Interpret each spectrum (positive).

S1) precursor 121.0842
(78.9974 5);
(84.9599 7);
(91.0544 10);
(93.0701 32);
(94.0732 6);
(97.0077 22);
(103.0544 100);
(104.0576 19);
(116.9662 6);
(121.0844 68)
The ion is C8H10N+. The selected precursor is its M+1 isotope peak. Retention time: 32 s.

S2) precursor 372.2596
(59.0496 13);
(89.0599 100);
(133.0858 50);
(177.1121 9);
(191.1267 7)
C16H38NO8+; most likely C16H34O8 as [M+NH4]+. No structure assigned. This scan alone may not settle the call. Retention time: 168 s.
Candidates for C16H34O8 [M+NH4]+, with the chance of each: COCCOCCOCCOCCOCCOCCOCCOC (0.06); CC(O)COC(C)COCCOCCOCCOCCOCCO (in silico) (0.04); OCCCOCCOCCOCCOCCOCCOCCCO (0.03); other (0.87)
Annotated peaks: m/z 177.1121 C8H17O4+; m/z 133.0858 C6H13O3+; m/z 89.0599 C4H9O2+; m/z 59.0496 C3H7O+

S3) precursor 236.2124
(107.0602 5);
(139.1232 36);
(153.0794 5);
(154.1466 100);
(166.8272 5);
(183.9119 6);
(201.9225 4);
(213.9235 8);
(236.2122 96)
Tentative formulas, best first: C14H26N3+ 0.40. Low-mass fragments fit 139.1232 C8H15N2+. Retention time: 184 s.

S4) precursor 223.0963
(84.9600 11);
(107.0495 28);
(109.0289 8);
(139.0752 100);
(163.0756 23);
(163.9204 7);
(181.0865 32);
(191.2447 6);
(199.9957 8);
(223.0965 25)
C12H15O4+; most likely C12H14O4 as [M+H]+. No structure assigned. Retention time: 186 s.
Annotated peaks: m/z 223.0965 precursor; m/z 181.0865 C10H13O3+ loss of C2H2O; m/z 163.0756 C10H11O2+ loss of C2H4O2; m/z 139.0752 C8H11O2+ loss of C4H4O2; m/z 109.0289 C6H5O2+; m/z 107.0495 C7H7O+

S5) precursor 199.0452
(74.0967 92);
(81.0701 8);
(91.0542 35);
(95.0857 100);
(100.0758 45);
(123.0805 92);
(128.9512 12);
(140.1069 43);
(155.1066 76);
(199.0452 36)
No annotation. Retention time: 208 s.

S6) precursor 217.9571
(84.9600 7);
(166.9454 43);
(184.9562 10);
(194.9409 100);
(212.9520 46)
Likely inorganic or metal-containing ion. Retention time: 208 s.

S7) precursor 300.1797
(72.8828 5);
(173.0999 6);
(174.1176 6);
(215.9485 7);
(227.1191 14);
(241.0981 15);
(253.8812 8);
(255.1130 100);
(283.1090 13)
Best ion formula, uncertain: C15H26NO5+. Another ion of the same compound would help confirm this. Much of the strong signal is not assigned to this ion. Retention time: 216 s.

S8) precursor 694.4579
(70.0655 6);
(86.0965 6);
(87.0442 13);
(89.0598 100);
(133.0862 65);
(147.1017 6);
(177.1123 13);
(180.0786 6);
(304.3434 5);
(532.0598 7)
C31H68NO15+; most likely C31H64O15 as [M+NH4]+. No structure assigned. Class: Organooxygen compounds. Retention time: 218 s.
Annotated peaks: m/z 177.1123 C8H17O4+; m/z 147.1017 C7H15O3+; m/z 133.0862 C6H13O3+; m/z 89.0598 C4H9O2+; m/z 87.0442 C4H7O2+

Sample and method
Organism: Mus musculus
Instrument: Q Exactive
Preparation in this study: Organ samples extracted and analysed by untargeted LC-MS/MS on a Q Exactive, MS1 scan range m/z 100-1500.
Run details: material: heart; sex: female
Dataset: ABX 3D Mouse Plates 22-28
Keywords: 3DMouse
